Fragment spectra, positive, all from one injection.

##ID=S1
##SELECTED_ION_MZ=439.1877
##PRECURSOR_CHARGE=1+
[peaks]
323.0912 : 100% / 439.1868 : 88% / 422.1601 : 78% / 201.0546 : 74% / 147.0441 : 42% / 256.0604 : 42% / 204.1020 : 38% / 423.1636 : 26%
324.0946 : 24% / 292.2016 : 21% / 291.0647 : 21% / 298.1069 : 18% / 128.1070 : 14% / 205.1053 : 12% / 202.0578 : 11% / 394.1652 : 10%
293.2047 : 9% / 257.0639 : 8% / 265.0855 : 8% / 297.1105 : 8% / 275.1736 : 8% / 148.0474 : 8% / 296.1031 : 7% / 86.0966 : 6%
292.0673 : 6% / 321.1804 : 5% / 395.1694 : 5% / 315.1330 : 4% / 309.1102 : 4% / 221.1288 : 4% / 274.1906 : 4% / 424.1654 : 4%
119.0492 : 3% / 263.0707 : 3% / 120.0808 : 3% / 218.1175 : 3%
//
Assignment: Ion C24H27N2O6+, likely [M+H]+ of C24H26N2O6; structure open. (p = 0.73). Eluted at 2.7 min.
Peak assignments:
- 439.1868 precursor
- 422.1601 C24H24NO6+ loss of NH3
- 394.1652 C23H24NO5+ loss of CH3NO
- 323.0912 C19H15O5+ loss of C5H12N2O
- 315.1330 C17H19N2O4+ loss of C7H8O2
- 298.1069 C17H16NO4+ loss of C7H11NO2
- 297.1105 C18H17O4+ loss of C6H10N2O2
- 291.0647 C18H11O4+ loss of C6H16N2O2
- 265.0855 C17H13O3+ loss of C7H14N2O3
- 256.0604 C14H10NO4+ loss of C10H17NO2
- 204.1020 C12H14NO2+
- 201.0546 C12H9O3+
- 147.0441 C9H7O2+
- 128.1070 C7H14NO+
- 86.0966 C5H12N+

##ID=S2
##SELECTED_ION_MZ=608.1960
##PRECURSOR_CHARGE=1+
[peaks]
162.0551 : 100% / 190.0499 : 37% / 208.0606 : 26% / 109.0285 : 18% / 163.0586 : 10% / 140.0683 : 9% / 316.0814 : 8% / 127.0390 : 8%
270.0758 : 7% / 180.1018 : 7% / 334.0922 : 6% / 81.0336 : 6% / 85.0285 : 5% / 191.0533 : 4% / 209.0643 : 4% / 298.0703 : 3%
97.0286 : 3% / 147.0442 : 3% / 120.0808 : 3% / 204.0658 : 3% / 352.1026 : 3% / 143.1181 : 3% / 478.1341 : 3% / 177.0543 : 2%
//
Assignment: Tentative composition C28H34NO14+. This scan alone may not settle the call. (p = 0.66). Eluted at 2.6 min.
Peak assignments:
- 334.0922 C16H16NO7+
- 316.0814 C16H14NO6+
- 270.0758 C15H12NO4+
- 208.0606 C10H10NO4+
- 190.0499 C10H8NO3+
- 180.1018 C10H14NO2+
- 162.0551 C9H8NO2+
- 127.0390 C6H7O3+
- 109.0285 C6H5O2+
- 85.0285 C4H5O2+
- 81.0336 C5H5O+

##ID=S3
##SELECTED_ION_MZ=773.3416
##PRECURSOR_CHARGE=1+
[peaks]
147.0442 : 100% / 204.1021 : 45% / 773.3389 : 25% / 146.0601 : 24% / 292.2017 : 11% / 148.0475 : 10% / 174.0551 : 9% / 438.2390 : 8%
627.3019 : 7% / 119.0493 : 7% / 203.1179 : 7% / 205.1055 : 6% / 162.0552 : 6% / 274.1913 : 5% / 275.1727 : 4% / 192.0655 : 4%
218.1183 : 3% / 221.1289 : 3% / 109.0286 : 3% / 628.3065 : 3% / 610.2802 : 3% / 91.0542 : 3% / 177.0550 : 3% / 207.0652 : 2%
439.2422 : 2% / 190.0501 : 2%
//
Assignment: Tentative composition C38H50N6NaO10+. This ion alone may not settle the call. (p = 0.51). Eluted at 2.7 min.
Peak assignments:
- 274.1913 C16H24N3O+
- 204.1021 C12H14NO2+
- 203.1179 C12H15N2O+
- 174.0551 C10H8NO2+
- 162.0552 C9H8NO2+
- 147.0442 C9H7O2+
- 146.0601 C9H8NO+
- 119.0493 C8H7O+

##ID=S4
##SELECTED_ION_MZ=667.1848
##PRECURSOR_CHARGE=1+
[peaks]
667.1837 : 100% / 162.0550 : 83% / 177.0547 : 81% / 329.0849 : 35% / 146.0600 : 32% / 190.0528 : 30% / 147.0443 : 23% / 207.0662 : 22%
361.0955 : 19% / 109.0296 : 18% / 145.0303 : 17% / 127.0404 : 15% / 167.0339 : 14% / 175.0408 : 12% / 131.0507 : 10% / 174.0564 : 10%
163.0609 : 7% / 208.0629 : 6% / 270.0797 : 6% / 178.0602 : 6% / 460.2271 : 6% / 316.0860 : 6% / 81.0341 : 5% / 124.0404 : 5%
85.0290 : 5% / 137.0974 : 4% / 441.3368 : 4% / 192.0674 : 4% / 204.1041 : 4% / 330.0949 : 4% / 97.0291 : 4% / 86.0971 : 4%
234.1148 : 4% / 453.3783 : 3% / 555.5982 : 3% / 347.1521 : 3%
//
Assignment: Composition C28H36NaO17+; not identified further. This scan alone may not settle the call. (p = 0.95). Eluted at 2.8 min.
Peak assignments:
- 667.1837 precursor
- 361.0955 C11H21O13+
- 207.0662 C11H11O4+
- 177.0547 C10H9O3+
- 167.0339 C8H7O4+
- 147.0443 C9H7O2+
- 109.0296 C6H5O2+
- 97.0291 C5H5O2+
- 85.0290 C4H5O2+
- 81.0341 C5H5O+

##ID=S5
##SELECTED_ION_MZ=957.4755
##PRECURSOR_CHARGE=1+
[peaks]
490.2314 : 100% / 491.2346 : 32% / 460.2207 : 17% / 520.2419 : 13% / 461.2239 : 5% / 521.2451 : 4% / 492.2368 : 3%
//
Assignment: [2M+Na]+ of C26H33N3O5; a weak lead is COc1cc(C=CC(=O)NCCCCN(CCCN)C(=O)C=Cc2ccc(O)cc2)ccc1O or something close to it. This ion alone may not settle the call. (p = 0.52). Eluted at 2.6 min.

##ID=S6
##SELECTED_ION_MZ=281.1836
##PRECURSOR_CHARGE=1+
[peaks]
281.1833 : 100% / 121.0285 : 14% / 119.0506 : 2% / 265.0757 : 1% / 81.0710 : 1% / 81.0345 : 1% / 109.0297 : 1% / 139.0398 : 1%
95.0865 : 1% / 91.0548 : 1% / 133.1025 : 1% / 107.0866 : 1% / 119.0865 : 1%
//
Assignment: [M+Na]+ of C13H26N2O3; probably Leu-leu-ome, COC(=O)C(CC(C)C)NC(=O)C(N)CC(C)C or a near isomer. This ion alone may not settle the call. (p = 0.72). Eluted at 2.6 min.
Peak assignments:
- 281.1833 precursor
- 139.0398 C7H7O3+ loss of C6H19N2Na
- 121.0285 C7H5O2+ loss of C6H21N2NaO
- 95.0865 C7H11+ loss of C6H15N2NaO3
- 91.0548 C7H7+ loss of C6H19N2NaO3
- 81.0710 C6H9+
- 81.0345 C5H5O+

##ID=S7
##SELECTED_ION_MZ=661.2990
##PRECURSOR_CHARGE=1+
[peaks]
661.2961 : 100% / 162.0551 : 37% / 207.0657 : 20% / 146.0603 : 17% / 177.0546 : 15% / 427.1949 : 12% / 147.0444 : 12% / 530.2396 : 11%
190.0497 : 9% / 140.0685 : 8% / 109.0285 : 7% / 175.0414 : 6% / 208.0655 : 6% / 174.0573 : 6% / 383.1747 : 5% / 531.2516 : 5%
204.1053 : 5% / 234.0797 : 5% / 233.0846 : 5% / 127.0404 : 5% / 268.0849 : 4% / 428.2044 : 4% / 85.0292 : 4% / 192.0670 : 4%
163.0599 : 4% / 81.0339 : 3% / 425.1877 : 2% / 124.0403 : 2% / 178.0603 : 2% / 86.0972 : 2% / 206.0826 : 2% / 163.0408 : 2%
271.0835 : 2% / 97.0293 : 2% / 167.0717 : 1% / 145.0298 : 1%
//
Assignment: Tentative composition C32H42N6NaO8+. This ion alone may not settle the call. (p = 0.60). Eluted at 2.6 min.
Peak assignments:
- 661.2961 precursor
- 206.0826 C11H12NO3+
- 190.0497 C10H8NO3+
- 177.0546 C10H9O3+
- 162.0551 C9H8NO2+
- 147.0444 C9H7O2+
- 146.0603 C9H8NO+
- 140.0685 C5H11NNaO2+
- 127.0404 C7H6NNa+•
- 124.0403 C6H6NO2+
- 109.0285 C6H5O2+
- 97.0293 C5H5O2+
- 86.0972 C5H12N+
- 85.0292 C4H5O2+
- 81.0339 C5H5O+

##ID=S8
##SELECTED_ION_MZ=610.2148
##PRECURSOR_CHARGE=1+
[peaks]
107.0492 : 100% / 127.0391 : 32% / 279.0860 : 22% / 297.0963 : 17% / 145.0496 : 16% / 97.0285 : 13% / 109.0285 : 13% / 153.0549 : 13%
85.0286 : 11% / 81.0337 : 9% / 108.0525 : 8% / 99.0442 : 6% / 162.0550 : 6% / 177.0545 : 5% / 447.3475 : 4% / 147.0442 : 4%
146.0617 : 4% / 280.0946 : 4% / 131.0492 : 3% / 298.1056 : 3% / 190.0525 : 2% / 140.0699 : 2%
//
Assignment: Tentative composition C28H36NO14+. (p = 0.70). Eluted at 2.7 min.
Peak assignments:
- 297.0963 C14H17O7+
- 279.0860 C14H15O6+
- 177.0545 C10H9O3+
- 162.0550 C9H8NO2+
- 153.0549 C8H9O3+
- 147.0442 C9H7O2+
- 145.0496 C6H9O4+
- 127.0391 C6H7O3+
- 109.0285 C6H5O2+
- 107.0492 C7H7O+
- 99.0442 C5H7O2+
- 97.0285 C5H5O2+
- 85.0286 C4H5O2+
- 81.0337 C5H5O+

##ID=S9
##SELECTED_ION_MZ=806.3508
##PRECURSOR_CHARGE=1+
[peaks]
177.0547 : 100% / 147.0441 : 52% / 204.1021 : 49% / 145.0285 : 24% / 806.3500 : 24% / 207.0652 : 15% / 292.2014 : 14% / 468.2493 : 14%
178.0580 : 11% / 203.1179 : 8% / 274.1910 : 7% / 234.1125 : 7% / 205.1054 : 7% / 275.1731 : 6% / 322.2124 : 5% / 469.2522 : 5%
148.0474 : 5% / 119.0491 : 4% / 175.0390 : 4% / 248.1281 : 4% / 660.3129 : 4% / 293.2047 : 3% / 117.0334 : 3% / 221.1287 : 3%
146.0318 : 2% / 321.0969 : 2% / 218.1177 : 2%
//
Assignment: Ion C42H52N3O13+, likely [M+H]+ of C42H51N3O13; structure open. This scan alone may not settle the call. (p = 0.84). Eluted at 2.7 min.
Peak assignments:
- 806.3500 precursor
- 468.2493 C26H34N3O5+
- 322.2124 C17H28N3O3+
- 292.2014 C16H26N3O2+
- 274.1910 C16H24N3O+
- 234.1125 C13H16NO3+
- 207.0652 C11H11O4+
- 204.1021 C12H14NO2+
- 203.1179 C12H15N2O+
- 177.0547 C10H9O3+
- 175.0390 C10H7O3+
- 147.0441 C9H7O2+
- 145.0285 C9H5O2+
- 119.0491 C8H7O+

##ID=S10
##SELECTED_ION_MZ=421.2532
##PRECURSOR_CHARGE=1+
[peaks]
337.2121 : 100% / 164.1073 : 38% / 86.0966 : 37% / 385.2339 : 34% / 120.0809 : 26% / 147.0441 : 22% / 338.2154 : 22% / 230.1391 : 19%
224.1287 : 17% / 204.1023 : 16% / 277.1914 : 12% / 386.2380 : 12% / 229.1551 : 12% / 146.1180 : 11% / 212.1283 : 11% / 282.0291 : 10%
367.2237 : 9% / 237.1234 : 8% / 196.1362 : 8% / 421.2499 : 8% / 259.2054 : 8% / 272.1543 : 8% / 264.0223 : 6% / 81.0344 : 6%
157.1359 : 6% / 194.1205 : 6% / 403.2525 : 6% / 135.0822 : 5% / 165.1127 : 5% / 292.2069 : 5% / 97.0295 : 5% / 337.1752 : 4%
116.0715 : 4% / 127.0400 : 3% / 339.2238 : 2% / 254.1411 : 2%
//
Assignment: Tentative composition C19H37N2O8+. (p = 0.56). Eluted at 2.5 min.
Peak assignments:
- 421.2499 precursor
- 385.2339 C19H33N2O6+ loss of 2 H2O
- 367.2237 C19H31N2O5+ loss of 3 H2O
- 337.2121 C18H29N2O4+ loss of CH8O4
- 337.1752 C17H25N2O5+ loss of C2H12O3
- 277.1914 C16H25N2O2+ loss of C3H12O6
- 259.2054 C18H27O+ loss of CH10N2O7
- 230.1391 C11H20NO4+ loss of C8H17NO4
- 229.1551 C11H21N2O3+ loss of C8H16O5
- 224.1287 C12H18NO3+ loss of C7H19NO5
- 212.1283 C11H18NO3+
- 204.1023 C12H14NO2+
- 164.1073 C10H14NO+
- 147.0441 C9H7O2+
- 146.1180 C7H16NO2+
- 120.0809 C8H10N+
- 97.0295 C5H5O2+
- 86.0966 C5H12N+
- 81.0344 C5H5O+
Candidates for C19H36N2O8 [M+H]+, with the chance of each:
- COC(=O)C(CC(C)C)NC(=O)C(CC(C)C)NCC(=O)C(O)C(O)C(O)CO (in silico): 0.15
- something else: 0.85

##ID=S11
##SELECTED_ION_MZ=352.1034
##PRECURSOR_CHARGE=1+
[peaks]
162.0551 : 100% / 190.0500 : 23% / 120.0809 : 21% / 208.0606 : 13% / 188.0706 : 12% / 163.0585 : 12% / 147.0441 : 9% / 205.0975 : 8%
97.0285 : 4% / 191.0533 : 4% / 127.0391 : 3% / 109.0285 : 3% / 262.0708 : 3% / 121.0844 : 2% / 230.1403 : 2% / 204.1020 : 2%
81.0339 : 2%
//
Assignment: Composition C16H18NO8+; not identified further. This scan alone may not settle the call. (p = 0.94). Eluted at 2.6 min.
Peak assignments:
- 208.0606 C10H10NO4+ loss of C6H8O4
- 190.0500 C10H8NO3+ loss of C6H10O5
- 188.0706 C11H10NO2+ loss of C5H8O6
- 162.0551 C9H8NO2+ loss of C7H10O6
- 147.0441 C9H7O2+
- 120.0809 C8H10N+

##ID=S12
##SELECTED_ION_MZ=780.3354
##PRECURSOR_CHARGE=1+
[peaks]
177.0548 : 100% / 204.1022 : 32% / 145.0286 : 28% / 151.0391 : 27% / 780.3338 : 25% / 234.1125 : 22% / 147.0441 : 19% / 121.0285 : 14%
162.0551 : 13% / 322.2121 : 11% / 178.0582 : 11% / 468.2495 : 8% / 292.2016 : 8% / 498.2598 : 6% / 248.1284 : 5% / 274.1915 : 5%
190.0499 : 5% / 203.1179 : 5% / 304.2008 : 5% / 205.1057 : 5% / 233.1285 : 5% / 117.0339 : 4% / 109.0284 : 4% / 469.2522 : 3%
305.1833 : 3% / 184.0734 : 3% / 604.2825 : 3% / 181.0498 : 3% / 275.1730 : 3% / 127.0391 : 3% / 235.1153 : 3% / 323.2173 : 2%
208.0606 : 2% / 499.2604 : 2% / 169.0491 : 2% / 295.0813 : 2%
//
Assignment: Tentative composition C40H50N3O13+. (p = 0.52). Eluted at 2.6 min.
Peak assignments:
- 780.3338 precursor
- 498.2598 C27H36N3O6+
- 468.2495 C26H34N3O5+
- 322.2121 C17H28N3O3+
- 304.2008 C17H26N3O2+
- 292.2016 C16H26N3O2+
- 274.1915 C16H24N3O+
- 248.1284 C14H18NO3+
- 234.1125 C13H16NO3+
- 233.1285 C13H17N2O2+
- 204.1022 C12H14NO2+
- 203.1179 C12H15N2O+
- 190.0499 C10H8NO3+
- 177.0548 C10H9O3+
- 162.0551 C9H8NO2+
- 151.0391 C8H7O3+
- 147.0441 C9H7O2+
- 145.0286 C9H5O2+
- 121.0285 C7H5O2+

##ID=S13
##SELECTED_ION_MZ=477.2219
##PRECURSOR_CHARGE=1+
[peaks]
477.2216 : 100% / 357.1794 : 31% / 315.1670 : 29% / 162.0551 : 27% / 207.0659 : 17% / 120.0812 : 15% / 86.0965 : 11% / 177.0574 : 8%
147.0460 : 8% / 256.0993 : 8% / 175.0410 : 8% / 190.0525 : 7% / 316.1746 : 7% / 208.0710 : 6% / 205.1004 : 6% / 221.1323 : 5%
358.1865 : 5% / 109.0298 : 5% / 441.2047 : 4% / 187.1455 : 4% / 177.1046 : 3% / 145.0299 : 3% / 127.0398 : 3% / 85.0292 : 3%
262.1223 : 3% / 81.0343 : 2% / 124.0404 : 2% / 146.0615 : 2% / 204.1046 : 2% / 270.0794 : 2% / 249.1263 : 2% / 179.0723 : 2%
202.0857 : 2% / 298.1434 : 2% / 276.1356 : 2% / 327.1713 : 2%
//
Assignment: Tentative composition C22H34N2NaO8+. This ion alone may not settle the call. (p = 0.63). Eluted at 2.7 min.
Peak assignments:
- 477.2216 precursor
- 358.1865 C17H28NO7+ loss of C5H6NNaO
- 327.1713 C19H23N2O3+ loss of C3H11NaO5
- 315.1670 C16H24N2NaO3+ loss of C6H10O5
- 262.1223 C18H16NO+
- 256.0993 C18H12N2+•
- 221.1323 C17H17+
- 207.0659 C11H11O4+
- 205.1004 C16H13+
- 202.0857 C12H12NO2+
- 177.0574 C13H7N+•
- 162.0551 C9H8NO2+
- 127.0398 C6H7O3+
- 124.0404 C6H6NO2+
- 120.0812 C8H10N+
- 86.0965 C5H12N+
- 85.0292 C4H5O2+
- 81.0343 C5H5O+

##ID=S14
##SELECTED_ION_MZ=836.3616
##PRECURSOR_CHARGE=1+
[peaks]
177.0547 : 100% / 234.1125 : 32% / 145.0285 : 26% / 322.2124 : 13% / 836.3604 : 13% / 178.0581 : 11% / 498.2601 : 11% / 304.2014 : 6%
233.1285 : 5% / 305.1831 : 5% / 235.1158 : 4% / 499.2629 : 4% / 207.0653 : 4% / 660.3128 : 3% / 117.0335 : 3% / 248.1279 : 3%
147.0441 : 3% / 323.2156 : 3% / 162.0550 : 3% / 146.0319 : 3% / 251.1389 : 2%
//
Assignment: Ion C43H54N3O14+, likely [M+H]+ of C43H53N3O14; structure open. (p = 0.81). Eluted at 2.8 min.
Peak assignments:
- 836.3604 precursor
- 498.2601 C27H36N3O6+
- 322.2124 C17H28N3O3+
- 304.2014 C17H26N3O2+
- 234.1125 C13H16NO3+
- 233.1285 C13H17N2O2+
- 177.0547 C10H9O3+
- 145.0285 C9H5O2+

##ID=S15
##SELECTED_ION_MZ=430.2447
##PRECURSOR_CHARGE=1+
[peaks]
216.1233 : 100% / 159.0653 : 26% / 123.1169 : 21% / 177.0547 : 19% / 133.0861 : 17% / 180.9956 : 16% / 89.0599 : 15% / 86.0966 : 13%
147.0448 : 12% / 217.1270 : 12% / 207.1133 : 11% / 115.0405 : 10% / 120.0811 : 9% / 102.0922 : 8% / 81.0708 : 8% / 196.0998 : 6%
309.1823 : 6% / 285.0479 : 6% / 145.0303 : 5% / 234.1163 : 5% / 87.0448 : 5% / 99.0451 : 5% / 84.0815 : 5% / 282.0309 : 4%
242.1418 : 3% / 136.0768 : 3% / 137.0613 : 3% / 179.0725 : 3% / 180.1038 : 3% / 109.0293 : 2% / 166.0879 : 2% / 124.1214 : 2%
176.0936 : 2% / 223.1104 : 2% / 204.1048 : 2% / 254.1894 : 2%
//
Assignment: Fragments with one fitting formula: 123.1169 C9H15+, 120.0811 C8H10N+, 102.0922 C5H12NO+, 99.0451 C5H7O2+, 89.0599 C4H9O2+, 87.0448 C4H7O2+, 86.0966 C5H12N+, 81.0708 C6H9+. Eluted at 2.6 min.

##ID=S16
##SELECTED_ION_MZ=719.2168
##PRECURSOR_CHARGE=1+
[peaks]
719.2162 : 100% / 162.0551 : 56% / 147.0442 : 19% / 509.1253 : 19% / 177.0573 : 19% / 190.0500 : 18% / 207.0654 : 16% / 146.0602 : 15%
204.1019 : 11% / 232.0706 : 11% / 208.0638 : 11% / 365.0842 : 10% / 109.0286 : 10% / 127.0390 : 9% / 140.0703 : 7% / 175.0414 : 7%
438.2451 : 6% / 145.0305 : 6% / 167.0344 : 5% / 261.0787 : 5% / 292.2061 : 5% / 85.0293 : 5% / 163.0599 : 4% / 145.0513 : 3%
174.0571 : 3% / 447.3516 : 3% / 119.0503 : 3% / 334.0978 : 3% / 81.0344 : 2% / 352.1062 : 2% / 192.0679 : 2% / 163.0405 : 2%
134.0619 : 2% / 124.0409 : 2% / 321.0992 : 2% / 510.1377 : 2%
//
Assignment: Composition C32H40NaO17+; not identified further. This scan alone may not settle the call. Eluted at 2.8 min.

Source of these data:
Species: Zea mays
MS platform: Q-Exactive
Preparation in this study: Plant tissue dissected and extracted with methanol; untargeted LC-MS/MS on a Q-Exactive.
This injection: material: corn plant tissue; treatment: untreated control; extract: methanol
Dataset: Corn-Bacillus Interaction V
Keywords: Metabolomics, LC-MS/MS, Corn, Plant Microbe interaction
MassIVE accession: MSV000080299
